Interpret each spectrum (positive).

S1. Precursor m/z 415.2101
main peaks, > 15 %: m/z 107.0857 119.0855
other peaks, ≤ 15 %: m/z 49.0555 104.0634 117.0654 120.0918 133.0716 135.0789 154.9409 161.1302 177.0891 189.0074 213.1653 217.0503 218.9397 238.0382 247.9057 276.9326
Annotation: C24H31O6+; most likely C24H30O6 as [M+H]+. No structure assigned. It comes off at 7.8 min.
Peaks: m/z 107.0857 C8H11+ | m/z 119.0855 C9H11+ | m/z 213.1653 C16H21+ | m/z 217.0503 C12H9O4+

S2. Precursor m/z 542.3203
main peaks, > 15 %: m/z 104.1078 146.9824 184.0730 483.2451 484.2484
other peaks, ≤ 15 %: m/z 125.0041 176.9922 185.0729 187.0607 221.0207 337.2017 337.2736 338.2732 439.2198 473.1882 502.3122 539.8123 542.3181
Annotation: C26H50NNaO7P+; most likely C26H50NO7P as [M+Na]+. No structure assigned. It comes off at 8.5 min.
Peaks: m/z 104.1078 C5H14NO+ | m/z 146.9824 C2H5NaO4P+ | m/z 176.9922 C3H7NaO5P+ | m/z 439.2198 C21H37NaO6P+ | m/z 483.2451 C23H41NaO7P+ (loss of C3H9N) | m/z 542.3181 C26H50NNaO7P+ (precursor)

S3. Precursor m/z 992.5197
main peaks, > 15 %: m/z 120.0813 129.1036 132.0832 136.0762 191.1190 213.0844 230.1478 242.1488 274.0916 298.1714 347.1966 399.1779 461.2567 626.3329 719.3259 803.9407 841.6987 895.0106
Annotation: By mass alone: 129.1036 C6H13N2O+, 120.0813 C8H10N+. Commonly read as 120.0813 (phenylalanine immonium), though other structures fit. It comes off at 6.8 min.

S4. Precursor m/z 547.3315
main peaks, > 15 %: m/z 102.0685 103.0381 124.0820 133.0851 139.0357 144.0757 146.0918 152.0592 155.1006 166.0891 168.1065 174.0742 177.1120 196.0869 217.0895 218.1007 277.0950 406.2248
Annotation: Tentative composition C24H51O13+. This scan alone may not settle the call. Some main peaks are unassigned, so the spectrum may be mixed. It comes off at 6.5 min.

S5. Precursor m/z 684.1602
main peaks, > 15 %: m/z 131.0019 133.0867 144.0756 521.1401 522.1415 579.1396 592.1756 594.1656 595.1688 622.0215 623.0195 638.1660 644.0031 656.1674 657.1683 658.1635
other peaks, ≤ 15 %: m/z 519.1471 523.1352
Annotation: Mass differences fit CO to 656.1674. By mass alone: 144.0756 C5H10N3O2+. It comes off at 7.3 min.

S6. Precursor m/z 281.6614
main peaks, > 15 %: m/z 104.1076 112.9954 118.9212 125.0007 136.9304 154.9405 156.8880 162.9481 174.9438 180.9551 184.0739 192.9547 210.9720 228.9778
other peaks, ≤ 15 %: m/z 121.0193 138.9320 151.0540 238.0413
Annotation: Likely inorganic or metal-containing ion. It comes off at 9.4 min.

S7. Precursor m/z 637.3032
main peaks, > 15 %: m/z 239.0477 337.0220 393.0853 394.0933 525.1745 581.2385 582.2419 637.3043
other peaks, ≤ 15 %: m/z 147.1195 151.0126 163.0147 189.1611 295.1072 338.0274 469.1175 512.4312 526.1810 583.2462
Annotation: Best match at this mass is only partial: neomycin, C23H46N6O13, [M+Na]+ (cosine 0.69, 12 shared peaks). It comes off at 11.7 min.

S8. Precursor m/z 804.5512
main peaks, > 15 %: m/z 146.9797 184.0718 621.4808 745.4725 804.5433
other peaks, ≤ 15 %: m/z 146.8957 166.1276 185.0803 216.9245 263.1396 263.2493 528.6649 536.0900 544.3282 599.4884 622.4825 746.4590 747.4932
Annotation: Tentative composition C46H79NO8P+. It comes off at 13.0 min.
Peaks: m/z 185.0803 C9H13O4+ | m/z 263.1396 C12H24O4P+ | m/z 747.4932 C43H72O8P+ (loss of C3H7N)

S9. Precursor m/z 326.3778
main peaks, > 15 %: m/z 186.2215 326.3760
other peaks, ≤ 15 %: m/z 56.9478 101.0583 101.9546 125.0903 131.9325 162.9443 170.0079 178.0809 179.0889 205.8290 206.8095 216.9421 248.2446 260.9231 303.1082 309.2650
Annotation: Tentative composition C22H48N+. It comes off at 10.1 min.

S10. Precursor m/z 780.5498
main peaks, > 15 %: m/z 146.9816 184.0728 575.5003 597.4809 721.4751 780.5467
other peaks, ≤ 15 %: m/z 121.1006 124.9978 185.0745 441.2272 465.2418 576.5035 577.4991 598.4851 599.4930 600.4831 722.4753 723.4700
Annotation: Tentative composition C42H80NNaO8P+. Likely class: Glycerophospholipids. It comes off at 13.3 min.
Peaks: m/z 146.9816 C2H5NaO4P+ | m/z 721.4751 C39H71NaO8P+ (loss of C3H9N) | m/z 722.4753 C38H70NNaO8P+ (loss of C4H10) | m/z 780.5467 C42H80NNaO8P+ (precursor)

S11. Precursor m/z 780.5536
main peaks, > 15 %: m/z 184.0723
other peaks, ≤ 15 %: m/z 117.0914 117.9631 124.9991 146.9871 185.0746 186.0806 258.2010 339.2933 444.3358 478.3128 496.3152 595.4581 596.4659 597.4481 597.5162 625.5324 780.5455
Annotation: Probably PC 36:5, C44H78NO8P, as [M+H]+. It comes off at 12.9 min.
Peaks: m/z 117.0914 C6H13O2+ | m/z 124.9991 C2H6O4P+ | m/z 184.0723 C5H15NO4P+ | m/z 478.3128 C27H45NO4P+ | m/z 625.5324 C38H74O4P+ | m/z 780.5455 C44H79NO8P+ (precursor)

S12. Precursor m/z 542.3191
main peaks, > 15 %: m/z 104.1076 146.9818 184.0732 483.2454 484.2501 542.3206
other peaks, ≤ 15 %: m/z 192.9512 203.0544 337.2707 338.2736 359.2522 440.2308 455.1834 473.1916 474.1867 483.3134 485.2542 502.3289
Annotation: C26H50NNaO7P+; most likely C26H50NO7P as [M+Na]+. No structure assigned. It comes off at 8.5 min.
Peaks: m/z 104.1076 C5H14NO+ | m/z 146.9818 C2H5NaO4P+ | m/z 337.2707 C19H38NaO3+ | m/z 483.2454 C23H41NaO7P+ (loss of C3H9N) | m/z 542.3206 C26H50NNaO7P+ (precursor)

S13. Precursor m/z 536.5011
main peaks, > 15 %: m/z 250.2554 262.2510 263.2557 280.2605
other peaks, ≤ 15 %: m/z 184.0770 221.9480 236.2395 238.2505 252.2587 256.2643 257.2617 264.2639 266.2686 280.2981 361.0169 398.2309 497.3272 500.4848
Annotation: Tentative composition C34H66NO3+. It comes off at 13.4 min.

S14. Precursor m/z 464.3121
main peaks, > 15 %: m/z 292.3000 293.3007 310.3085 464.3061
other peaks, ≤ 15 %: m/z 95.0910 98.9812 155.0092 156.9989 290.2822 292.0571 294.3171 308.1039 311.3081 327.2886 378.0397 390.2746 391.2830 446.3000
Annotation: C23H47NO6P+; most likely C23H46NO6P as [M+H]+. No structure assigned. It comes off at 9.0 min.
Candidates for C23H46NO6P [M+H]+, with the chance of each: CCCCCC=CCC=CCCCCCCCCNCCOP(=O)(O)OCC(O)CO (in silico), p=0.14 | other, p=0.86
Peaks: m/z 155.0092 C3H8O5P+ | m/z 290.2822 C20H36N+ | m/z 292.3000 C20H38N+ | m/z 294.3171 C20H40N+ | m/z 310.3085 C20H40NO+ | m/z 327.2886 C20H39O3+ | m/z 390.2746 C20H41NO4P+ (loss of C3H6O2) | m/z 446.3000 C23H45NO5P+ (loss of H2O)

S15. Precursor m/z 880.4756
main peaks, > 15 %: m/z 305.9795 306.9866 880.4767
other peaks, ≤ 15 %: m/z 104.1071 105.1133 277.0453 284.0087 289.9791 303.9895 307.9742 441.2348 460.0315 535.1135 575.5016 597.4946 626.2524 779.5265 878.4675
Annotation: By mass alone: 105.1133 C3H13N4+, 104.1071 C5H14NO+. It comes off at 13.3 min.

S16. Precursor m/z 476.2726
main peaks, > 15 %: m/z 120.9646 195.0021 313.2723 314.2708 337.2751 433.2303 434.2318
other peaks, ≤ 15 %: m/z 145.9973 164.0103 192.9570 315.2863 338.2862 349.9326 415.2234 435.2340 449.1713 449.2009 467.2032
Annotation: Probably LPE 16:0, C21H44NO7P, as [M+Na]+. It comes off at 8.6 min.
Peaks: m/z 145.9973 C2H6NNaO3P+ | m/z 195.0021 C3H9NaO6P+ | m/z 313.2723 C19H37O3+ | m/z 314.2708 C18H36NO3+ | m/z 415.2234 C19H37NaO6P+ (loss of C2H7NO) | m/z 433.2303 C19H39NaO7P+ (loss of C2H5N)

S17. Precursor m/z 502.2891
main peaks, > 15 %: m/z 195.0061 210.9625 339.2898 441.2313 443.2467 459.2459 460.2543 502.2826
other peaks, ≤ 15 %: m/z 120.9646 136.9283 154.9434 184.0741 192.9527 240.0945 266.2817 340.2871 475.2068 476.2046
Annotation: A weak lead: LPE 18:1, C23H46NO7P, [M+Na]+. It comes off at 8.9 min.
Peaks: m/z 459.2459 C21H41NaO7P+ (loss of C2H5N)

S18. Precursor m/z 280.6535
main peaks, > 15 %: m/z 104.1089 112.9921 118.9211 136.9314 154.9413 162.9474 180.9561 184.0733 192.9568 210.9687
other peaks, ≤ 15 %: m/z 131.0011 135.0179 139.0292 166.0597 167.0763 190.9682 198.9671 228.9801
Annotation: Likely inorganic or metal-containing ion. It comes off at 8.9 min.

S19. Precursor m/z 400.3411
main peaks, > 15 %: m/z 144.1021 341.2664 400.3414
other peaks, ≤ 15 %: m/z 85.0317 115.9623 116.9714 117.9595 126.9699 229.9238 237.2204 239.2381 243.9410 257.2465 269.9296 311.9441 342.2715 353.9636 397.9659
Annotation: Ion formula C23H46NO4+; adduct and structure open. It comes off at 9.2 min.

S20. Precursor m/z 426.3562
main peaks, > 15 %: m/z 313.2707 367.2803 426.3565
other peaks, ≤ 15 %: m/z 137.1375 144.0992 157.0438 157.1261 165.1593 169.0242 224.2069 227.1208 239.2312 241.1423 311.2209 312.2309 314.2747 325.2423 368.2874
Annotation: Ion formula C25H48NO4+; adduct and structure open. This scan alone may not settle the call. It comes off at 9.4 min.

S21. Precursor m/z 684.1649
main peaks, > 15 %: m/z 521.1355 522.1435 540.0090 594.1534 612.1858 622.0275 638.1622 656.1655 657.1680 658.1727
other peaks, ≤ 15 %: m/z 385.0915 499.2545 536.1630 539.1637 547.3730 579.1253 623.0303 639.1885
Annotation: Mass differences fit CH2O2 to 638.1622. It comes off at 7.3 min.

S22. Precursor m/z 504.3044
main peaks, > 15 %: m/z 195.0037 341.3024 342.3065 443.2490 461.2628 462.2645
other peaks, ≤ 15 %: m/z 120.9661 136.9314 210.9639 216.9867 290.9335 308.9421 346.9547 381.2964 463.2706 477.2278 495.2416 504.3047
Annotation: Ion formula C23H48NNaO7P+; adduct and structure open. This scan alone may not settle the call. It comes off at 9.3 min.

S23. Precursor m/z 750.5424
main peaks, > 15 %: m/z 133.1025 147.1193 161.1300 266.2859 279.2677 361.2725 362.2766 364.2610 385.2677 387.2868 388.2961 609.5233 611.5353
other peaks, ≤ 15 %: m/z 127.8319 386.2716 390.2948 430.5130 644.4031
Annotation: C43H77NO7P+; most likely C43H76NO7P as [M+H]+. No structure assigned. Likely class: Glycerophospholipids. It comes off at 13.3 min.
Peaks: m/z 133.1025 C10H13+ | m/z 266.2859 C18H36N+ | m/z 279.2677 C19H35O+ | m/z 361.2725 C23H37O3+ | m/z 386.2716 C24H36NO3+ | m/z 387.2868 C25H39O3+ | m/z 388.2961 C21H43NO3P+

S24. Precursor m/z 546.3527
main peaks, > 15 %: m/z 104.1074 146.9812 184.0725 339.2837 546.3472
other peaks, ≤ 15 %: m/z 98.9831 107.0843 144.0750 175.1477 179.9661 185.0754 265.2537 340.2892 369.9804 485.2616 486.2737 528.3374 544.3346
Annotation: C28H53NO7P+; most likely C28H52NO7P as [M+H]+. No structure assigned. Likely class: Glycerophospholipids. It comes off at 8.8 min.
Peaks: m/z 98.9831 H4O4P+ | m/z 104.1074 C5H14NO+ | m/z 107.0843 C8H11+ | m/z 175.1477 C13H19+ | m/z 184.0725 C5H15NO4P+ | m/z 265.2537 C18H33O+

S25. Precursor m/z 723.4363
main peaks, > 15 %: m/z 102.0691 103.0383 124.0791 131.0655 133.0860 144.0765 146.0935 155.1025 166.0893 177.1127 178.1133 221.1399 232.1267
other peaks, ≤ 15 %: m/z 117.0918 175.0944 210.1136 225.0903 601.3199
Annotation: By mass alone: 103.0383 C4H7O3+. It comes off at 6.4 min.

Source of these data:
Species: Homo sapiens
Instrument: maXis
Study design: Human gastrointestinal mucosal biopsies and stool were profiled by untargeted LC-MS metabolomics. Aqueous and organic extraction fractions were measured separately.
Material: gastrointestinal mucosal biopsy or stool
Method: aqueous extract, maXis
Dataset: Human dataset
Tags: Human, Gastrointestinal tract
MassIVE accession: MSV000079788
